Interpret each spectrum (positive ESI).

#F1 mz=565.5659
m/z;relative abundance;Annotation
310.311;100;C20H40NO+
282.278;83;C18H36NO+
327.328;49;
281.299;36;
177.113;24;
309.327;24;C20H41N2+
299.303;24;C18H39N2O+
282.326;22;
341.776;22;
318.934;20;
235.954;17;
547.459;17;
310.364;13;
309.265;13;
283.273;13;C17H35N2O+
423.137;10;
170.111;9;
327.789;8;
311.344;7;
91.059;7;
391.839;7;
410.697;6;
Call: Tentative composition C36H73N2O2+. It comes off at 12.5 min.
Structure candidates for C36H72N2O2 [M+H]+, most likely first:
N-[2-(hexadecanoylamino)ethyl]octadecanamide, CCCCCCCCCCCCCCCCCC(=O)NCCNC(=O)CCCCCCCCCCCCCCC: 31%
N-[4-(hexadecanoylamino)butyl]hexadecanamide, CCCCCCCCCCCCCCCC(=O)NCCCCNC(=O)CCCCCCCCCCCCCCC: 3%
not listed: 66%

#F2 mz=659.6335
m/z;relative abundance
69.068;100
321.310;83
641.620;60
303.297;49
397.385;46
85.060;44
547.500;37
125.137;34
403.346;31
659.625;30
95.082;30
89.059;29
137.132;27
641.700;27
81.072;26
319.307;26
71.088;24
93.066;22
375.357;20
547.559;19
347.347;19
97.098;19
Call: Tentative composition C44H83O3+. A better scan would help confirm this. Some main peaks are unassigned, so the spectrum may be mixed. It comes off at 12.5 min.

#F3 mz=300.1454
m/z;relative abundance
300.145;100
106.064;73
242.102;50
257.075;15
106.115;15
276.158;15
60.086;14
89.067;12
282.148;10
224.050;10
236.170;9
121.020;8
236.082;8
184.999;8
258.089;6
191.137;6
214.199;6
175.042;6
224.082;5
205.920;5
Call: Small ions: 106.064 C7H8N+. Ranked ion formulas (unconfirmed): C14H23ClN3O2+, score 0.13. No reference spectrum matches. It comes off at 12.5 min.

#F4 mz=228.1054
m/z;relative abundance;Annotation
106.064;100;C7H8N+
186.057;56;C8H12NO2S+
168.045;24;
93.055;20;
228.105;17;C11H18NO2S+ (precursor)
185.046;13;
168.076;6;
91.050;6;
151.030;6;
93.085;5;
186.121;5;
106.140;4;
67.056;4;
68.995;3;
186.156;3;
177.045;3;
41.034;3;
56.905;2;
67.036;2;
111.061;2;
186.918;2;
186.960;2;
Call: Tentative composition C11H18NO2S+. The call may need more than this one scan. It comes off at 12.5 min.

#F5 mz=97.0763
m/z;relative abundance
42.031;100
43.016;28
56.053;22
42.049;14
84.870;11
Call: Ion formula C5H9N2+; adduct and structure open. A better scan would help confirm this. Some main peaks are unassigned, so the spectrum may be mixed. It comes off at 12.5 min.

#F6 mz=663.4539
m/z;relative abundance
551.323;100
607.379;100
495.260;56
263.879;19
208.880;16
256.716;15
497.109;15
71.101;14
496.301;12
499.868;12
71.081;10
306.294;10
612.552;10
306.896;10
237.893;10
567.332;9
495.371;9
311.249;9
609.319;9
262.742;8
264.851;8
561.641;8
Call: [M+H]+ of C42H63O4P; probably Tris(2,4-di-tert-butylphenyl)phosphate, CC(C)(C)c1ccc(OP(=O)(Oc2ccc(C(C)(C)C)cc2C(C)(C)C)Oc2ccc(C(C)(C)C)cc2C(C)(C)C)c(C(C)(C)C)c1 or a near isomer. Some main peaks are unassigned, so the spectrum may be mixed. It comes off at 12.6 min.

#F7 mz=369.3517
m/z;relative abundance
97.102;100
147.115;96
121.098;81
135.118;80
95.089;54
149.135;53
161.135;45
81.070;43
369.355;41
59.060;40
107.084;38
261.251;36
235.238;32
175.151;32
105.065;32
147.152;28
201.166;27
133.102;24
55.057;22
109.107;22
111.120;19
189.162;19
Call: [M+H-H2O]+ of C27H46O; a weak lead is Cholesterol, CC(C)CCCC(C)C1CCC2C3CC=C4CC(O)CCC4(C)C3CCC12C or something close to it. Some main peaks are unassigned, so the spectrum may be mixed. It comes off at 12.6 min.

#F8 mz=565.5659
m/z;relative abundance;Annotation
310.310;100;C20H40NO+
282.279;51;C18H36NO+
310.359;26;
281.294;24;C18H37N2+
299.313;22;
459.299;12;
215.131;12;
163.138;11;
300.330;9;
327.336;9;C20H43N2O+
283.245;9;
309.334;8;
345.304;5;
120.997;5;
511.843;4;
401.835;4;
329.221;4;
198.168;4;
281.888;4;
130.962;4;
181.912;4;
307.138;4;
Call: Tentative composition C36H73N2O2+. It comes off at 12.6 min.
Structure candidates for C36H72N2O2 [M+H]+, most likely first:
N-[2-(hexadecanoylamino)ethyl]octadecanamide, CCCCCCCCCCCCCCCCCC(=O)NCCNC(=O)CCCCCCCCCCCCCCC: 31%
N-[4-(hexadecanoylamino)butyl]hexadecanamide, CCCCCCCCCCCCCCCC(=O)NCCCCNC(=O)CCCCCCCCCCCCCCC: 17%
not listed: 52%

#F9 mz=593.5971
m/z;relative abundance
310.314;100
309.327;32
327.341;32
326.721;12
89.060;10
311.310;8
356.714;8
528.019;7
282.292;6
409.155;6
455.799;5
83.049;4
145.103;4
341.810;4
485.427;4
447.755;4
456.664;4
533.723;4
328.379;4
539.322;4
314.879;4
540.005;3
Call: Tentative composition C38H77N2O2+. A better scan would help confirm this. Some main peaks are unassigned, so the spectrum may be mixed. It comes off at 12.6 min.

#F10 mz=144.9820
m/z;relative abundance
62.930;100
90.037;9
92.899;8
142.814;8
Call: Tentative composition C2H7ClO3P+. Some main peaks are unassigned, so the spectrum may be mixed. It comes off at 12.7 min.

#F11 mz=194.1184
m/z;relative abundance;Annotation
135.044;100;C8H7O2+
136.002;20;
166.827;14;
85.959;12;
161.936;12;
189.931;11;
167.102;10;
Call: Tentative composition C11H16NO2+. It comes off at 12.8 min.

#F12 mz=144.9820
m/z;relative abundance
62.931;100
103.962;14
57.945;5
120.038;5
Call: Tentative composition C2H7ClO3P+. Some main peaks are unassigned, so the spectrum may be mixed. It comes off at 12.9 min.

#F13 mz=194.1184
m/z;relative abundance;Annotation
107.049;100;C7H7O+
135.044;54;C8H7O2+
136.053;23;
107.081;19;
111.941;11;
154.902;10;
135.094;8;
172.792;8;
180.974;8;
67.025;8;
Call: Tentative composition C11H16NO2+. A better scan would help confirm this. It comes off at 12.9 min.

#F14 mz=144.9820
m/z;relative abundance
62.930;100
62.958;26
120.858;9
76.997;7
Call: Tentative composition C2H7ClO3P+. Some main peaks are unassigned, so the spectrum may be mixed. It comes off at 13.1 min.

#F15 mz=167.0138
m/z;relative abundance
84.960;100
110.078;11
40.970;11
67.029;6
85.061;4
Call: Likely inorganic or metal-containing ion. A better scan would help confirm this. It comes off at 13.2 min.

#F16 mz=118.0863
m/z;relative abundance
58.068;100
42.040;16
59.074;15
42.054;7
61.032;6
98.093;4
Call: Tentative composition C5H12NO2+. Some main peaks are unassigned, so the spectrum may be mixed. It comes off at 13.2 min.

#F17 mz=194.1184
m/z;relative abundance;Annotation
135.043;100;C8H7O2+
135.072;32;
107.047;26;
166.050;10;
95.111;10;
59.887;10;
Call: Tentative composition C11H16NO2+. It comes off at 13.2 min.

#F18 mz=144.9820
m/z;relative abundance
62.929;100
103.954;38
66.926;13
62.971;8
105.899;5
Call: Likely inorganic or metal-containing ion. A better scan would help confirm this. It comes off at 13.3 min.

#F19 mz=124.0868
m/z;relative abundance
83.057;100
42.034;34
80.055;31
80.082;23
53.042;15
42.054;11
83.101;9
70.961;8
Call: Tentative composition C6H10N3+. A better scan would help confirm this. Some main peaks are unassigned, so the spectrum may be mixed. It comes off at 13.5 min.

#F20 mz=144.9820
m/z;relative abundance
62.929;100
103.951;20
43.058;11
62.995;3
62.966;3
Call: Likely inorganic or metal-containing ion. A better scan would help confirm this. It comes off at 13.6 min.

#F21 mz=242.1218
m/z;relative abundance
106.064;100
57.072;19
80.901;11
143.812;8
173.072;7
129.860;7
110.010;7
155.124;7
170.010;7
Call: Ranked ion formulas (unconfirmed): C8H20NO7+, score 0.08. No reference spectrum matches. It comes off at 13.7 min.

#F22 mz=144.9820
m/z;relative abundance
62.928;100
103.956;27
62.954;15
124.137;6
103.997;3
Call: Likely inorganic or metal-containing ion. A better scan would help confirm this. It comes off at 13.8 min.

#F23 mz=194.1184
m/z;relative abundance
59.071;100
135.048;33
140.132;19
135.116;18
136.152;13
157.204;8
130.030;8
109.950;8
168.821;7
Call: Ion formula C11H16NO2+; adduct and structure open. A better scan would help confirm this. Some main peaks are unassigned, so the spectrum may be mixed. It comes off at 13.8 min.

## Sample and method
Preparation in this study: Urine frozen at -80 C; analysed by Q-TOF LC-MS/MS in positive mode; pooled group samples injected at two volumes.
Sample metadata: run type: pooled QC; method: Q-TOF LC-MS/MS positive mode
Title: Metabolomics Workbench ST000329 - GNPS - Minimal change disease and focal segmental sclerosis in urine
Tags: Metabolomics Workbench, ST000329, Metabolomics
